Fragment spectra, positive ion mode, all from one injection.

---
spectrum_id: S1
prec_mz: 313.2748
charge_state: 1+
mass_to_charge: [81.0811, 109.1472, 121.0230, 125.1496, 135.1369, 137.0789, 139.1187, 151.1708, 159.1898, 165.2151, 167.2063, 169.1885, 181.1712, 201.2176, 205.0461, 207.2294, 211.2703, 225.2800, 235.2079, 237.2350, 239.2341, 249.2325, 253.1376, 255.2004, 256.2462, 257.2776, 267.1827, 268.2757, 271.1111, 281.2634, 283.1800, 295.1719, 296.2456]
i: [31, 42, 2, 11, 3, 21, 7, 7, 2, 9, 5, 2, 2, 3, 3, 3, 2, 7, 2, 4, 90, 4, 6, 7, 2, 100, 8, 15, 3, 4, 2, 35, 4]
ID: Composition C19H37O3+; not identified further. This scan alone may not settle the call. Much of the strong signal is not assigned to this ion. RT 15.7 min.

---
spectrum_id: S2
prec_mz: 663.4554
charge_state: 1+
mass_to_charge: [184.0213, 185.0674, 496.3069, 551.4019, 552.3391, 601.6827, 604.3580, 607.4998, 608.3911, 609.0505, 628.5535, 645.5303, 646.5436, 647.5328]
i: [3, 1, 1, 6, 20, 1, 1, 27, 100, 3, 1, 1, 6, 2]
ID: Composition C42H64O4P+; not identified further. This scan alone may not settle the call. Much of the strong signal is not assigned to this ion. RT 15.8 min.

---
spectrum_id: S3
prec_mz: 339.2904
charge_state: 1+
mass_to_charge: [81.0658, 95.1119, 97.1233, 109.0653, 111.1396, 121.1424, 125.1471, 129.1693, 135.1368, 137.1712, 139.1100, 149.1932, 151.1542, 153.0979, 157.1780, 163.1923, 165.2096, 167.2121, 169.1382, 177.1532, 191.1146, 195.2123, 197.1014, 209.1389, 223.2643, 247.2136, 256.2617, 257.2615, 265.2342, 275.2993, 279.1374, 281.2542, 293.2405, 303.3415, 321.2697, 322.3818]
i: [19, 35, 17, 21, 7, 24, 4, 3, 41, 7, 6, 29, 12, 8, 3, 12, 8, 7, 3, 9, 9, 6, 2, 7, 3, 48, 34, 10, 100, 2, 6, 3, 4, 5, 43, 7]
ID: Composition C21H39O3+; not identified further. This scan alone may not settle the call. Much of the strong signal is not assigned to this ion. RT 15.8 min.

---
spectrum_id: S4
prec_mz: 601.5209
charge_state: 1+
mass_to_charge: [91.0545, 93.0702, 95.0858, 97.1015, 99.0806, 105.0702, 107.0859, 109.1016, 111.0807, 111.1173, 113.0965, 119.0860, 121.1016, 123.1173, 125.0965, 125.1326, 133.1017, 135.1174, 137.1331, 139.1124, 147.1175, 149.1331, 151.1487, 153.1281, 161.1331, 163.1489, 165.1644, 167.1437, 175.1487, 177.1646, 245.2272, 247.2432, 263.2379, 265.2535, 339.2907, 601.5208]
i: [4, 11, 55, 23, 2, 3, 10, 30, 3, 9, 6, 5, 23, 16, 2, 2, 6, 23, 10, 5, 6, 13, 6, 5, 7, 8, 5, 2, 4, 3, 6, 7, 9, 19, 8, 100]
assignment: ["C7H7+", "C7H9+", "C7H11+", "C7H13+", null, "C8H9+", "C8H11+", "C8H13+", "C7H11O+", "C8H15+", "C7H13O+", "C9H11+", "C9H13+", "C9H15+", "C8H13O+", null, "C10H13+", "C10H15+", "C10H17+", "C9H15O+", "C11H15+", "C11H17+", "C11H19+", "C10H17O+", "C12H17+", "C12H19+", "C12H21+", "C11H19O+", "C13H19+", "C13H21+", "C18H29+", "C18H31+", "C18H31O+", "C18H33O+", "C21H39O3+", "C39H69O4+ precursor"]
ID: C39H69O4+; most likely C39H70O5 as [M+H-H2O]+. No structure assigned. RT 15.8 min.

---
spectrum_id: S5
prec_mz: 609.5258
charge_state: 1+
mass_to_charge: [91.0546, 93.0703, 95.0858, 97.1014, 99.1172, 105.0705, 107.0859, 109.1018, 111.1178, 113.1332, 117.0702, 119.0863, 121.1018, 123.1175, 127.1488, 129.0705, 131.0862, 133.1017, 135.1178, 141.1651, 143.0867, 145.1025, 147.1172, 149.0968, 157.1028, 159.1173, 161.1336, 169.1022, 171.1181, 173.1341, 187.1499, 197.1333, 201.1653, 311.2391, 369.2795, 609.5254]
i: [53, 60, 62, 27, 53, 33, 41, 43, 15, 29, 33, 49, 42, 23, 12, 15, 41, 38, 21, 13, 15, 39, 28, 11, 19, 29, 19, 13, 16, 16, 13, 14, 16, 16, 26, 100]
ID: Formula candidates: C41H69O3+ (95% of fragment height). If right, neutral C41H68O3, [M+H]+. Assuming C41H69O3+: fragment formulas: 369.2795 C25H37O2+, 311.2391 C22H31O+, 201.1653 C15H21+, 197.1333 C15H17+, 173.1341 C13H17+, 171.1181 C13H15+, 169.1022 C13H13+, 161.1336 C12H17+, 159.1173 C12H15+, 149.0968 C10H13O+, 147.1172 C11H15+, 145.1025 C11H13+, 143.0867 C11H11+, 141.1651 C10H21+, 135.1178 C10H15+, 133.1017 C10H13+, 131.0862 C10H11+, 129.0705 C10H9+, 127.1488 C9H19+, 123.1175 C9H15+, 121.1018 C9H13+, 119.0863 C9H11+, 117.0702 C9H9+, 113.1332 C8H17+, 111.1178 C8H15+, 109.1018 C8H13+, 107.0859 C8H11+, 105.0705 C8H9+, 99.1172 C7H15+, 97.1014 C7H13+, 95.0858 C7H11+, 93.0703 C7H9+, 91.0546 C7H7+. RT 15.9 min.

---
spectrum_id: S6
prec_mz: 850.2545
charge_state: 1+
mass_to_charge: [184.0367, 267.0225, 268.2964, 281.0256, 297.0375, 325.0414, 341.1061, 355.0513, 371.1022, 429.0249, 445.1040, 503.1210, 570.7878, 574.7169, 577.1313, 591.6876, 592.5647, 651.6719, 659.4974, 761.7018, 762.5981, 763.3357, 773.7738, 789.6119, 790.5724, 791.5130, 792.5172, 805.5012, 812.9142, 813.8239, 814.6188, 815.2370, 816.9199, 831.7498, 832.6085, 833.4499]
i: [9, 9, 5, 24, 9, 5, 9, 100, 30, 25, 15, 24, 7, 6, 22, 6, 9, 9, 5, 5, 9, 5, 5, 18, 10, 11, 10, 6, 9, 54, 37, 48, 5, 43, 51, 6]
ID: Reads as siloxane background ion. This scan alone may not settle the call. RT 16.0 min.

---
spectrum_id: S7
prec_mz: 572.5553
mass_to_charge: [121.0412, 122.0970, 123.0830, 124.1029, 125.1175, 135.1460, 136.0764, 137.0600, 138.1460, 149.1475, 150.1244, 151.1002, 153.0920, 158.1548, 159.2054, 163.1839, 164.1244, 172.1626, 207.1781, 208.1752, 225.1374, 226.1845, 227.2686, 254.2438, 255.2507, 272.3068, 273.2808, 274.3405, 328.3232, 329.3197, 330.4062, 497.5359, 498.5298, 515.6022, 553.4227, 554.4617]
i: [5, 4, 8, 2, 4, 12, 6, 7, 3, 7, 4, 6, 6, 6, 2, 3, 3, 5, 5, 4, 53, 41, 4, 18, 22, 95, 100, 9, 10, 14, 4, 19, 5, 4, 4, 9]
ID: Low-mass fragments fit 158.1548 C9H20NO+, 153.0920 C9H13O2+, 136.0764 C8H10NO+. RT 15.8 min.

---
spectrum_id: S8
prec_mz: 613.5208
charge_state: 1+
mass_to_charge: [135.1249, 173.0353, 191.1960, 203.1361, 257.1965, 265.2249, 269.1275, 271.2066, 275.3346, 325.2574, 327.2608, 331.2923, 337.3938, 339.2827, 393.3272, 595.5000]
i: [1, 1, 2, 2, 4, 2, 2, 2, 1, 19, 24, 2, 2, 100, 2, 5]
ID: Composition C40H69O4+; not identified further. This scan alone may not settle the call. Much of the strong signal is not assigned to this ion. RT 15.9 min.

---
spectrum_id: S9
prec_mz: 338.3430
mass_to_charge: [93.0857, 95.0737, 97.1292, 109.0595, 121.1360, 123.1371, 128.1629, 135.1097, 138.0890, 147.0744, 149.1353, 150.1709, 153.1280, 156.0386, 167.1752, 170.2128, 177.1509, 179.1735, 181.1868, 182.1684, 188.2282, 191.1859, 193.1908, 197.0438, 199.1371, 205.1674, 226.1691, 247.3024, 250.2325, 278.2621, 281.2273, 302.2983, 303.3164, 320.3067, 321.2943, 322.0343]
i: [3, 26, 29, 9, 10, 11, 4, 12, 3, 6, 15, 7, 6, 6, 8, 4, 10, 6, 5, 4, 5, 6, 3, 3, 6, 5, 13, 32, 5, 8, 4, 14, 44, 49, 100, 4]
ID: Composition C22H44NO+; not identified further. This scan alone may not settle the call. Much of the strong signal is not assigned to this ion. RT 15.9 min.

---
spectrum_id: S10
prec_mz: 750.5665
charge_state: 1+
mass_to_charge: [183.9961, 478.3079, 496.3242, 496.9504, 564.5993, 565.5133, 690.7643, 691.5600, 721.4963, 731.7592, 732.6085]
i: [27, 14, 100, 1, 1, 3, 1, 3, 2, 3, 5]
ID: Best ion formula, uncertain: C40H81NO9P+. This scan alone may not settle the call. Much of the strong signal is not assigned to this ion. RT 16.1 min.

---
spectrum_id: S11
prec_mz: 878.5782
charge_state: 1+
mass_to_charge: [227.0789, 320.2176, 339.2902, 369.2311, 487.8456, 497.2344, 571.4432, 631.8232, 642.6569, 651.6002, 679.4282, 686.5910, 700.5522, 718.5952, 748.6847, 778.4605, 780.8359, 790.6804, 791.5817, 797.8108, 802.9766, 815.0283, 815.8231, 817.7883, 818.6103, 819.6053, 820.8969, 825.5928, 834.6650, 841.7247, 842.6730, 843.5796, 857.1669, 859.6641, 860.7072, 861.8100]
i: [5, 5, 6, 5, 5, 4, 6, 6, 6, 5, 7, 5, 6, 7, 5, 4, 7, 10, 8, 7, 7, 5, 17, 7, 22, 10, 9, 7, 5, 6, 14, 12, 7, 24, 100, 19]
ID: Best ion formula, uncertain: C45H85NO13P+. Much of the strong signal is not assigned to this ion. RT 16.1 min.

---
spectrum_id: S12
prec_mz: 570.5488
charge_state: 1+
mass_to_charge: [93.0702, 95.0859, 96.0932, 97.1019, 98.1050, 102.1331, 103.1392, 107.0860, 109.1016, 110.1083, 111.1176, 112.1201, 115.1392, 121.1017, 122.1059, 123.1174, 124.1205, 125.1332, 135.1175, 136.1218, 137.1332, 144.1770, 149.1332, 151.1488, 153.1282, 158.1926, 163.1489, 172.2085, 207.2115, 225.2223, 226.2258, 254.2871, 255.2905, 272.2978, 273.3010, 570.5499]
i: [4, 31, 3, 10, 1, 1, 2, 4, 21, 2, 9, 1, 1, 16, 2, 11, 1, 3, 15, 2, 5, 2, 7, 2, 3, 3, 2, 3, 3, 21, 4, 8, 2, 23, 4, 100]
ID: Low-mass fragments fit 163.1489 C12H19+, 153.1282 C10H17O+, 151.1488 C11H19+, 149.1332 C11H17+, 137.1332 C10H17+, 135.1175 C10H15+, 125.1332 C9H17+, 123.1174 C9H15+, 121.1017 C9H13+, 111.1176 C8H15+, 109.1016 C8H13+, 107.0860 C8H11+, 97.1019 C7H13+, 95.0859 C7H11+, 93.0702 C7H9+. RT 15.9 min.

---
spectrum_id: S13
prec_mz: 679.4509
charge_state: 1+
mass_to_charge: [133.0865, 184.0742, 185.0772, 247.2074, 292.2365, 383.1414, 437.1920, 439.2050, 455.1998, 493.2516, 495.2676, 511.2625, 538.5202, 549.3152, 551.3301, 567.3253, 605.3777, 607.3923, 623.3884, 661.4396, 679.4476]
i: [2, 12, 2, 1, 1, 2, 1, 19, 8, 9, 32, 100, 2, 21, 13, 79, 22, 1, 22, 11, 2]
assignment: [null, null, null, null, null, null, null, "C26H32O4P+", "C26H32O5P+", "C30H38O4P+", "C30H40O4P+", "C30H40O5P+", null, "C34H46O4P+", "C34H48O4P+", "C34H48O5P+", "C38H54O4P+ (loss of C4H10O)", null, "C38H56O5P+ (loss of C4H8)", "C42H62O4P+ (loss of H2O)", "C42H64O5P+ precursor"]
ID: Best ion formula, uncertain: C42H64O5P+. RT 16.1 min.
Possible structures for C42H63O5P [M+H]+ (probability): CC(C)(C)c1ccc(OP(=O)(Oc2ccc(C(C)(C)C)cc2C(C)(C)C)Oc2ccc(C(C)(C)CO)cc2C(C)(C)C)c(C(C)(C)C)c1 (in silico) (0.14); not listed (0.86)

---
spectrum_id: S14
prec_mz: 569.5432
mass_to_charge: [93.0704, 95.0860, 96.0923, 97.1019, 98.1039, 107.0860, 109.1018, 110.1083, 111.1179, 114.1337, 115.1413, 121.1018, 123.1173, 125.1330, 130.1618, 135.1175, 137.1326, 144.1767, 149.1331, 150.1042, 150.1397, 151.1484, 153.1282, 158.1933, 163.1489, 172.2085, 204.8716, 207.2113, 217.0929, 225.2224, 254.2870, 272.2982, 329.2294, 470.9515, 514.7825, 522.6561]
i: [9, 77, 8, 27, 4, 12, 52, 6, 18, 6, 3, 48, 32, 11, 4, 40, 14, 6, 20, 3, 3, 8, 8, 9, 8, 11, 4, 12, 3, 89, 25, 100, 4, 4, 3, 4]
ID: Low-mass fragments fit 163.1489 C12H19+, 153.1282 C10H17O+, 151.1484 C11H19+, 149.1331 C11H17+, 137.1326 C10H17+, 135.1175 C10H15+, 125.1330 C9H17+, 123.1173 C9H15+, 121.1018 C9H13+, 111.1179 C8H15+, 109.1018 C8H13+, 107.0860 C8H11+, 97.1019 C7H13+, 95.0860 C7H11+, 93.0704 C7H9+. RT 15.9 min.

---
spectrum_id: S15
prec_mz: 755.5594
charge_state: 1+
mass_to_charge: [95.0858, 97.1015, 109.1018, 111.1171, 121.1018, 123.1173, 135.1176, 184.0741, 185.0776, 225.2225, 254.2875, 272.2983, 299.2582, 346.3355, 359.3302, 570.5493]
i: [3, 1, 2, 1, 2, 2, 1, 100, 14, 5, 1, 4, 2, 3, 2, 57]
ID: Formula candidates: C45H75N2O7+ (88% of fragment height). RT 16.0 min.

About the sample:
Species: Homo sapiens
Acquired on: LTQ Orbitrap Velos
This injection: time: 24 h; treatment: mock infection; strain: HEK293T-ACE2; material: cells
Title: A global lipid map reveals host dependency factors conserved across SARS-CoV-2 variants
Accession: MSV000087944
